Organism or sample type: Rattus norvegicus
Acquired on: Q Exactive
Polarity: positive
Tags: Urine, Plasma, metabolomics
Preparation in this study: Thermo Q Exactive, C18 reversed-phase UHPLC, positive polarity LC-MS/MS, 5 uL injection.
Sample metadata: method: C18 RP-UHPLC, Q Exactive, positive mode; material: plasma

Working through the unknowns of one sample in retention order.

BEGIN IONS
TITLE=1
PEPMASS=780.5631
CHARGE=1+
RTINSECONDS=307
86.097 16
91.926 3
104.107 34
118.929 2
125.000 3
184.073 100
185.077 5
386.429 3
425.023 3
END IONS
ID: Low-mass fragments fit 104.107 C5H14NO+, 86.097 C5H12N+. Often a marker: 104.107 (choline); isomers are possible.

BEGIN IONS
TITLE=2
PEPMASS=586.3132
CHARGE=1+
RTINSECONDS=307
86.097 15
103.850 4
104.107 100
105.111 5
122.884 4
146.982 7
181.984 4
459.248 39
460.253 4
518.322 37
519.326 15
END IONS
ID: Low-mass fragments fit 104.107 C5H14NO+, 86.097 C5H12N+. Often a marker: 104.107 (choline); isomers are possible.

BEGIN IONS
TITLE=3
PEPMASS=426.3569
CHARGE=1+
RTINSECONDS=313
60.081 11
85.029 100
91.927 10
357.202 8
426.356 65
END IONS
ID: Tentative composition C25H48NO4+.
Fragment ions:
60.081 = C3H10N+
85.029 = C4H5O2+
426.356 = C25H48NO4+ (precursor)

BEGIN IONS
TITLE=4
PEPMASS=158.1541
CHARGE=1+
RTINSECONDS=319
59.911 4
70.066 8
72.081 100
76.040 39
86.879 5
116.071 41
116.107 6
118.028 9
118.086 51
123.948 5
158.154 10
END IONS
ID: Likely formula C9H19NO ([M+H]+, ion C9H20NO+). Much of the strong signal is not assigned to this ion.

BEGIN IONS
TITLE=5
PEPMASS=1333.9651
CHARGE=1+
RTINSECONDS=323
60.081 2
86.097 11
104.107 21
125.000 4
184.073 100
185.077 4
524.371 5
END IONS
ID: Low-mass fragments fit 104.107 C5H14NO+, 86.097 C5H12N+. Often a marker: 104.107 (choline); isomers are possible.

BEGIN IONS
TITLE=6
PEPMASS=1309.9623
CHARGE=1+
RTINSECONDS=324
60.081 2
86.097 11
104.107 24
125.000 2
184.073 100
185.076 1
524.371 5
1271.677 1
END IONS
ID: Low-mass fragments fit 104.107 C5H14NO+, 86.097 C5H12N+. Often a marker: 104.107 (choline); isomers are possible.

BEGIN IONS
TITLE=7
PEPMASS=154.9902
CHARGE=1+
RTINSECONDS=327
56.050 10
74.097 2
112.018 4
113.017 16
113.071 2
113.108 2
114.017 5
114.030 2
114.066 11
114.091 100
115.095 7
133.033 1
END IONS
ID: No annotation.

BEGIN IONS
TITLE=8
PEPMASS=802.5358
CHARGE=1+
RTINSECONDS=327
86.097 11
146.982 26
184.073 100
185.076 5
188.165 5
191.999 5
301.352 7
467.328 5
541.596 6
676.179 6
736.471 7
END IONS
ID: Likely the lipid PC 38:7;O (C46H78NO9P, [M+H-H2O]+).
Fragment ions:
86.097 = C5H12N+
184.073 = C5H15NO4P+
188.165 = C10H22NO2+
467.328 = C27H48O4P+
736.471 = C44H67NO6P+ (C2H10O2 lost)

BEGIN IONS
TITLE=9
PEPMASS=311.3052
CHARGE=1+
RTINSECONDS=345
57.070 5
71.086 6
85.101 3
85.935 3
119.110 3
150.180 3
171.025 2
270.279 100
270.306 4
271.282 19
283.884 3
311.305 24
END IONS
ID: Tentative composition C19H39N2O+. A better scan would help confirm this.
Fragment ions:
57.070 = C4H9+
71.086 = C5H11+
270.279 = C17H36NO+ (C2H3N lost)
311.305 = C19H39N2O+ (precursor)
